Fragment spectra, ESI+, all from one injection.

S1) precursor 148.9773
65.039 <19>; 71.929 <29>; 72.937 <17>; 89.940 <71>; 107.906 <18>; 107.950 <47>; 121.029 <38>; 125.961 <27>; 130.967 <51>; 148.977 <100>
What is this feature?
Likely inorganic or metal-containing ion. Estimated probability 0.80. It comes off at 2.6 min.

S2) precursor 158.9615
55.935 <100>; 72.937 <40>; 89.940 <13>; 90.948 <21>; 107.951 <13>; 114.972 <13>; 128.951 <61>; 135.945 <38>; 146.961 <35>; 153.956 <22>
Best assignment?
Likely inorganic or metal-containing ion. Estimated probability 0.80. It comes off at 1.2 min.

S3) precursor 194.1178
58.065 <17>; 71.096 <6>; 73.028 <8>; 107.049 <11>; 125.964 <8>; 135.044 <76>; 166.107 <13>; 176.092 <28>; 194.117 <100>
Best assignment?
Precursor loses C3H9N to 135.044. Tentatively (4-carboxyphenyl)methyl-trimethylazanium, C[N+](C)(C)Cc1ccc(C(=O)O)cc1 (C11H16NO2, [M]+). Estimated probability 0.54. It comes off at 1.9 min.
Chance of each structure for C11H16NO2 [M]+: 54% (4-carboxyphenyl)methyl-trimethylazanium, C[N+](C)(C)Cc1ccc(C(=O)O)cc1; 6% (3-carboxyphenyl)methyl-trimethylazanium, C[N+](C)(C)Cc1cccc(C(=O)O)c1; 40% something else

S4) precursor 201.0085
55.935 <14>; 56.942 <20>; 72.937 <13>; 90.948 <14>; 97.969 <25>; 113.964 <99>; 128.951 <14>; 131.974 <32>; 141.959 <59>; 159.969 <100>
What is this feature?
Likely inorganic or metal-containing ion. Estimated probability 0.80. It comes off at 1.4 min.

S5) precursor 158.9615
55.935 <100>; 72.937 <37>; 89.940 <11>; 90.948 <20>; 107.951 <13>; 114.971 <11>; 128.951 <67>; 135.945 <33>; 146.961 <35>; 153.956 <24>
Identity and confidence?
Likely inorganic or metal-containing ion. Estimated probability 0.80. It comes off at 1.9 min.

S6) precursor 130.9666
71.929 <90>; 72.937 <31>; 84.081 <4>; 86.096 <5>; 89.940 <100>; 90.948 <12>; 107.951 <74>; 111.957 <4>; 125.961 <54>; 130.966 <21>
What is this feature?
Likely inorganic or metal-containing ion. Estimated probability 0.80. It comes off at 1.9 min.

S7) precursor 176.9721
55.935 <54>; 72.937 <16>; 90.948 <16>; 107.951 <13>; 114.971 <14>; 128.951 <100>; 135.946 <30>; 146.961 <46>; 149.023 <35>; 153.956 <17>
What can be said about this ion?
Likely inorganic or metal-containing ion. Estimated probability 0.80. It comes off at 1.2 min.

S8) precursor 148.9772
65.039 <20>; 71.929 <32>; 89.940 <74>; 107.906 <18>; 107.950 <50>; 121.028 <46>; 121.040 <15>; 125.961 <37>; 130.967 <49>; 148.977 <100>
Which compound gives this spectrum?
Likely inorganic or metal-containing ion. Estimated probability 0.80. It comes off at 2.1 min.

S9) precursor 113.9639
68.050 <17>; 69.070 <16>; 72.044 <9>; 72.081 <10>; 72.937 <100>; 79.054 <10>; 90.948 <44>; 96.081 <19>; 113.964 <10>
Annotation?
Reads as iron adduct ion (FeC2H4NO+). Estimated probability 0.97. It comes off at 1.5 min.

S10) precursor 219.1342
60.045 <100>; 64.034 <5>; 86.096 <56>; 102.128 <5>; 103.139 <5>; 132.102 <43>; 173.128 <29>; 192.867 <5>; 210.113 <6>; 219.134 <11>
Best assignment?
Precursor loses CH2O2 to 173.128. Fragment formulas: 86.096 C5H12N+, 60.045 C2H6NO+. [M+H]+ of C9H18N2O4; a weak lead is Serylleucine, CC(C)CC(NC(=O)C(N)CO)C(=O)O or something close to it. Estimated probability 0.64. It comes off at 2.0 min.
Chance of each structure for C9H18N2O4 [M+H]+: 64% Serylleucine, CC(C)CC(NC(=O)C(N)CO)C(=O)O; 5% Ser-Ile, CCC(C)C(NC(=O)C(N)CO)C(=O)O; 31% something else

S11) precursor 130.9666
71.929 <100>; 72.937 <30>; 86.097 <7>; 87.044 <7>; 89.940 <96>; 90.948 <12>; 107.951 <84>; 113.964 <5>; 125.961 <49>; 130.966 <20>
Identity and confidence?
Likely inorganic or metal-containing ion. Estimated probability 0.80. It comes off at 1.3 min.

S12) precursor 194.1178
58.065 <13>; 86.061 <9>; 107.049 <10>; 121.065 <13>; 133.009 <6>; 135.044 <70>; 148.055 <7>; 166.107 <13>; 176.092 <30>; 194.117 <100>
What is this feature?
Precursor loses C3H9N to 135.044. C11H16NO2+; most likely C11H15NO2 as [M+H]+. No structure assigned. Estimated probability 0.85. It comes off at 2.5 min.

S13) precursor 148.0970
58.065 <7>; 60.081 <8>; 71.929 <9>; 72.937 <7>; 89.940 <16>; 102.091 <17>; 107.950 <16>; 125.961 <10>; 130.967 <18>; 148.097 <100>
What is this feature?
Precursor loses CH2O2 to 102.091. The ion is C6H14NO3+. A better scan would help confirm this. It comes off at 1.2 min.

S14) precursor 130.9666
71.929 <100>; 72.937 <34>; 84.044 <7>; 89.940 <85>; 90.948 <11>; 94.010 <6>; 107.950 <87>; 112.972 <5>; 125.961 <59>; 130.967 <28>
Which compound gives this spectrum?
Likely inorganic or metal-containing ion. Estimated probability 0.80. It comes off at 2.5 min.

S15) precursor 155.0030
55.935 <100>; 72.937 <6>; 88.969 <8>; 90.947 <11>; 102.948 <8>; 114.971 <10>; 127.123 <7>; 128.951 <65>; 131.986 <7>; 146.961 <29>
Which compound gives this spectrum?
Likely inorganic or metal-containing ion. Estimated probability 0.80. It comes off at 1.5 min.

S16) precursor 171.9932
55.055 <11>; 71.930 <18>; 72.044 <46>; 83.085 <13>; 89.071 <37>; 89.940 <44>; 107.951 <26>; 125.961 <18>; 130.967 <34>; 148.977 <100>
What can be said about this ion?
Likely inorganic or metal-containing ion. Estimated probability 0.80. It comes off at 1.8 min.

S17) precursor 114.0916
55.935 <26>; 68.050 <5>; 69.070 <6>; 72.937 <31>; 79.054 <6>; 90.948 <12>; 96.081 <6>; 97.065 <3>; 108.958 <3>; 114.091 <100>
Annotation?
Precursor loses H2O to 96.081, H2O + NH3 to 79.054, CH3NO to 69.070, C2H6O to 68.050. C6H12NO+; most likely C6H11NO as [M+H]+. No structure assigned. It comes off at 2.4 min.

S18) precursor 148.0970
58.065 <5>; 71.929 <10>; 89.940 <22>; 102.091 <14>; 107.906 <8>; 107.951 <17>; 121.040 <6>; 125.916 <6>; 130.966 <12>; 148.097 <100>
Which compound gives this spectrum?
Precursor loses CH2O2 to 102.091. The ion is C6H14NO3+. A better scan would help confirm this. It comes off at 2.3 min.

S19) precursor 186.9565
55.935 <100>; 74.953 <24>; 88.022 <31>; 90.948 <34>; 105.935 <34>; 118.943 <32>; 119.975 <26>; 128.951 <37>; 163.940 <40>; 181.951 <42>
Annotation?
Likely inorganic or metal-containing ion. Estimated probability 0.80. It comes off at 1.1 min.

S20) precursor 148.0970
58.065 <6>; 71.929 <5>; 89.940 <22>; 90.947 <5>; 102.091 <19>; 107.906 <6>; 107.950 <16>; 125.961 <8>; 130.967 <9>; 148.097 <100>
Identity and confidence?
Precursor loses CH2O2 to 102.091. The ion is C6H14NO3+. A better scan would help confirm this. It comes off at 1.6 min.

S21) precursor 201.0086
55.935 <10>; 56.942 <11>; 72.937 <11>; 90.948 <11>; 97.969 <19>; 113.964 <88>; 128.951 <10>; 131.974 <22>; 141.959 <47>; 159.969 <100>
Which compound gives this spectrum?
Likely inorganic or metal-containing ion. Estimated probability 0.80. It comes off at 1.1 min.

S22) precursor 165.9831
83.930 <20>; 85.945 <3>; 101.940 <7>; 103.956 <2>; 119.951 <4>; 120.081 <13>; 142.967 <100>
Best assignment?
Likely inorganic or metal-containing ion. Estimated probability 0.80. It comes off at 1.1 min.

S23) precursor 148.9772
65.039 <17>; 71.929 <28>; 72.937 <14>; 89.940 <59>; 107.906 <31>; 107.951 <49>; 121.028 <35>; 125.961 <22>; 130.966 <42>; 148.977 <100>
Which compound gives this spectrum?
Likely inorganic or metal-containing ion. Estimated probability 0.80. It comes off at 1.1 min.

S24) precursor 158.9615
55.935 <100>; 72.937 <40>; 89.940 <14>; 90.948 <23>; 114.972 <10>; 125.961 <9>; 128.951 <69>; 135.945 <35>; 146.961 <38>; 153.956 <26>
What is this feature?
Likely inorganic or metal-containing ion. Estimated probability 0.80. It comes off at 2.2 min.

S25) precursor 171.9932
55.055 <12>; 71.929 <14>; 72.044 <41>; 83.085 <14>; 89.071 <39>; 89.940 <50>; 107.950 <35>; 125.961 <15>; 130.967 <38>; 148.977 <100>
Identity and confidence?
Likely inorganic or metal-containing ion. Estimated probability 0.80. It comes off at 1.1 min.

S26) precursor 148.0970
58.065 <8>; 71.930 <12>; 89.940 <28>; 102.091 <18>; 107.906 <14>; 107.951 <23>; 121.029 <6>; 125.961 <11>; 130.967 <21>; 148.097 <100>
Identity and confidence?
Precursor loses CH2O2 to 102.091. The ion is C6H14NO3+. A better scan would help confirm this. It comes off at 1.9 min.

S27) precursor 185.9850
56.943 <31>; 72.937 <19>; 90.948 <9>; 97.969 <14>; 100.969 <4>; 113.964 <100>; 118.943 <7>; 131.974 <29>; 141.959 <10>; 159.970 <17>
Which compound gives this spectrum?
Likely inorganic or metal-containing ion. Estimated probability 0.80. It comes off at 1.4 min.

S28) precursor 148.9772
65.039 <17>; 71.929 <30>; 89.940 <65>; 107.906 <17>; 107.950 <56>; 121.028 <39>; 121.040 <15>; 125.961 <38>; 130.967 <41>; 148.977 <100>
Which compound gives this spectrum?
Likely inorganic or metal-containing ion. Estimated probability 0.80. It comes off at 1.7 min.

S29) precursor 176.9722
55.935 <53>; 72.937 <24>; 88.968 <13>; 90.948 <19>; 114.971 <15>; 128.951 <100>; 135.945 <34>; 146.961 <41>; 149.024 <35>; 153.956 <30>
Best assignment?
Likely inorganic or metal-containing ion. Estimated probability 0.80. It comes off at 2.4 min.

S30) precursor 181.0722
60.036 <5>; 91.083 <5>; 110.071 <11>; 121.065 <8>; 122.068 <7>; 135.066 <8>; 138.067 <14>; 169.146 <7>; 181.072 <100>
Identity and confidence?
Precursor loses HNCO to 138.067, CH2O2 to 135.066. Main product ions: 138.067 C6H8N3O+, 110.071 C5H8N3+. Tentatively Theobromine, Cn1cnc2c1c(=O)[nH]c(=O)n2C (C7H8N4O2, [M+H]+). Estimated probability 0.62. It comes off at 1.9 min.
Chance of each structure for C7H8N4O2 [M+H]+: 62% Theobromine, Cn1cnc2c1c(=O)[nH]c(=O)n2C; 8% Cc1nc2c(C)c(=O)[nH]n2c(=O)[nH]1; 30% something else

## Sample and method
Sample origin: Homo sapiens
Acquired on: Q Exactive
Clinical group: cystic fibrosis
Title: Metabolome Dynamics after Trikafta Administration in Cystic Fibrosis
